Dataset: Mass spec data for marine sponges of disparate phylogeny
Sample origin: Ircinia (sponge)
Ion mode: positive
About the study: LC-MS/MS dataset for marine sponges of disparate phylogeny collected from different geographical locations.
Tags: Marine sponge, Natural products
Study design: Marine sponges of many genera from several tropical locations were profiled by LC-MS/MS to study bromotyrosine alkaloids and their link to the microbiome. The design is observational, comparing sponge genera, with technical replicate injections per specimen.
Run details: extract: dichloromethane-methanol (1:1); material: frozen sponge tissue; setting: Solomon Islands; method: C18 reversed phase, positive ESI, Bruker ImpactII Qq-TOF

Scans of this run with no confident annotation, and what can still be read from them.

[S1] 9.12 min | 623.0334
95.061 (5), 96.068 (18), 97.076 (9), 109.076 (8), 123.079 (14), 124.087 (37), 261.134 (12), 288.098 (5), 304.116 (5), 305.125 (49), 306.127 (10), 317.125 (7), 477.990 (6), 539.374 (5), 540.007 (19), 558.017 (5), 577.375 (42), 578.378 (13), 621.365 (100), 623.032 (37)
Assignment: By mass alone: 109.076 C6H9N2+, 97.076 C5H9N2+.

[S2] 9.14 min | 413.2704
70.065 (5), 81.070 (6, C6H9+), 107.086 (7, C8H11+), 115.087 (11), 116.071 (4), 119.086 (100, C9H11+), 120.088 (5), 123.044 (18, C7H7O2+), 135.080 (13, C9H11O+), 149.096 (20, C10H13O+), 163.075 (4, C10H11O2+), 397.343 (6), 413.271 (6)
Assignment: C24H38NaO4+; most likely C24H38O4 as [M+Na]+. No structure assigned. Confidence 0.72.
Candidates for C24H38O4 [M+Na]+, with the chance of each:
CC(CCC(=O)O)C1CCC2C3CC(=O)C4CC(O)CCC4(C)C3CCC12C: 0.25
7alpha-hydroxy-3-oxo-5beta-cholan-24-oate, CC(CCC(=O)O)C1CCC2C3C(O)CC4CC(=O)CCC4(C)C3CCC12C: 0.14
12alpha-hydroxy-3-oxo-5beta-cholan-24-oate, CC(CCC(=O)O)C1CCC2C3CCC4CC(=O)CCC4(C)C3CC(O)C12C: 0.14
other: 0.47

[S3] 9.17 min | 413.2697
107.085 (10, C8H11+), 115.087 (8), 119.086 (100, C9H11+), 120.089 (5), 123.044 (14, C7H7O2+), 135.080 (13, C9H11O+), 149.096 (22, C10H13O+), 163.076 (6, C10H11O2+), 413.270 (6, C24H38NaO4+ precursor)
Assignment: C24H38NaO4+; most likely C24H38O4 as [M+Na]+. No structure assigned. Confidence 0.74.
Candidates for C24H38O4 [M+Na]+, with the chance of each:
CC(CCC(=O)O)C1CCC2C3CC(=O)C4CC(O)CCC4(C)C3CCC12C: 0.25
7alpha-hydroxy-3-oxo-5beta-cholan-24-oate, CC(CCC(=O)O)C1CCC2C3C(O)CC4CC(=O)CCC4(C)C3CCC12C: 0.14
12alpha-hydroxy-3-oxo-5beta-cholan-24-oate, CC(CCC(=O)O)C1CCC2C3CCC4CC(=O)CCC4(C)C3CC(O)C12C: 0.14
other: 0.47

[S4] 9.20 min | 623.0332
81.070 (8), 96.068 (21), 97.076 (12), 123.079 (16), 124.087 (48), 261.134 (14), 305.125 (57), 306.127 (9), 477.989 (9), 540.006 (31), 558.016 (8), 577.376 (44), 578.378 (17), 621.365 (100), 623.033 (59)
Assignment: By mass alone: 97.076 C5H9N2+, 81.070 C6H9+.

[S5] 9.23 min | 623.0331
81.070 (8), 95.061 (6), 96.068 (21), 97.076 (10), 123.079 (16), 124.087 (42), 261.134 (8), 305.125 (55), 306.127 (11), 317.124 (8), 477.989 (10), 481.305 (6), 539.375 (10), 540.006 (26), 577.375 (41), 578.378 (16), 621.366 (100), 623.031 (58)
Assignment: By mass alone: 97.076 C5H9N2+, 95.061 C5H7N2+, 81.070 C6H9+.

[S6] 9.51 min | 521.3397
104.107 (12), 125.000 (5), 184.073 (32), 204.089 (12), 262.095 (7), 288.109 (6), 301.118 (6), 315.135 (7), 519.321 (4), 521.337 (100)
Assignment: Tentatively the lipid LPC 18:2 (C26H50NO7P, [M+H]+). What was isolated is the M+1 isotope of that ion. Confidence 0.56.

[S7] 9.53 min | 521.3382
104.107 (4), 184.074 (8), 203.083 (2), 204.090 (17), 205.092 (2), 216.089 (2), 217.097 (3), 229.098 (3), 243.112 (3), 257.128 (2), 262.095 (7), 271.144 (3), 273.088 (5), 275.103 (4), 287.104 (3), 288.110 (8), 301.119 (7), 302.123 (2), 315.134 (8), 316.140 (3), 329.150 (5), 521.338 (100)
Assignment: By mass alone: 104.107 C5H14NO+. Possible markers: 104.107 (choline). Candidate ion formulas, none certain: C32H45N2O4+, score 0.10.

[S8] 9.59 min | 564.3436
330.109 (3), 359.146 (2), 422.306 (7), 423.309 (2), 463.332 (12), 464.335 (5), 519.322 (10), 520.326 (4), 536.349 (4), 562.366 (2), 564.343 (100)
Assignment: Neutral losses: CO to 536.349, CH3NO to 519.322. Candidate ion formulas, none certain: C31H51NO6P+, score 0.38.

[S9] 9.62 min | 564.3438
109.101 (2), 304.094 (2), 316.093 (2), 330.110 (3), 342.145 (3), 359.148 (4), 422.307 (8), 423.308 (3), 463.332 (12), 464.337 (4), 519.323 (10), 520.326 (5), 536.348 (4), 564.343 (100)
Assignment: Neutral losses: CO to 536.348, CH3NO to 519.323. By mass alone: 109.101 C8H13+.

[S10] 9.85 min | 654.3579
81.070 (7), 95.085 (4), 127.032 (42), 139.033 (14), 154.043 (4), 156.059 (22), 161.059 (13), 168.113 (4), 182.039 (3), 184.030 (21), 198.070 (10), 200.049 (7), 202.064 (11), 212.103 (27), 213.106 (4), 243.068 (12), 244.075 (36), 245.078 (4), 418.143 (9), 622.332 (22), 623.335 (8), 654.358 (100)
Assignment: Neutral losses: CH4O to 622.332. By mass alone: 95.085 C7H11+, 81.070 C6H9+.

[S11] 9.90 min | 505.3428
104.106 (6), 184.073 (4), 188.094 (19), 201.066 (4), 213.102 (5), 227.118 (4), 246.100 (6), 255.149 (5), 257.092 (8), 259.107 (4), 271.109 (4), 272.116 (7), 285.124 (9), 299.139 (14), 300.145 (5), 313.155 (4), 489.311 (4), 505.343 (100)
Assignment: By mass alone: 104.106 C5H14NO+. Possible markers: 104.106 (choline). Candidate ion formulas, none certain: C32H45N2O3+, score 0.19.

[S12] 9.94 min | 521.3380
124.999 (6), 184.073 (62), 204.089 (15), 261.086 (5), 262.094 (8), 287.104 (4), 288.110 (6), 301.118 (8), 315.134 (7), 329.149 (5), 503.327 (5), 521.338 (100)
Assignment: Candidate ion formulas, none certain: C32H45N2O4+, score 0.42.

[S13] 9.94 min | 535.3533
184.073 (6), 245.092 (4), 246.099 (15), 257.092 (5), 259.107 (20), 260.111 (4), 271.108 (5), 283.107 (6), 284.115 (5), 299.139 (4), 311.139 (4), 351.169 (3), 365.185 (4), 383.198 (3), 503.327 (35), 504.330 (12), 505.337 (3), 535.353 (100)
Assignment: Neutral losses: CH4O to 503.327. Candidate ion formulas, none certain: C33H47N2O4+, score 0.21.

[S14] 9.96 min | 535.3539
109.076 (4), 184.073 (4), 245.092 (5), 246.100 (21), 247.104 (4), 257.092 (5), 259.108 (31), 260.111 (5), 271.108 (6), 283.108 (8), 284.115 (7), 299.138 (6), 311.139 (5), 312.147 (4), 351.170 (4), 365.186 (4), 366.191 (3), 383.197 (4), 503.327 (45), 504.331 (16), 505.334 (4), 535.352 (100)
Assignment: Neutral losses: CH4O to 503.327. By mass alone: 109.076 C6H9N2+. Candidate ion formulas, none certain: C33H47N2O4+, score 0.09.

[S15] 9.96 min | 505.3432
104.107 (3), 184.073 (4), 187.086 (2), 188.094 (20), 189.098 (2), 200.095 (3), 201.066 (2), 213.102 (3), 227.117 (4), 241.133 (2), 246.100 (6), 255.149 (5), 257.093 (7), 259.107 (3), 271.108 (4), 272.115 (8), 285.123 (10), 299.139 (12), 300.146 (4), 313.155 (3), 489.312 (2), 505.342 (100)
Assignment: By mass alone: 104.107 C5H14NO+. Candidate ion formulas, none certain: C32H45N2O3+, score 0.10.
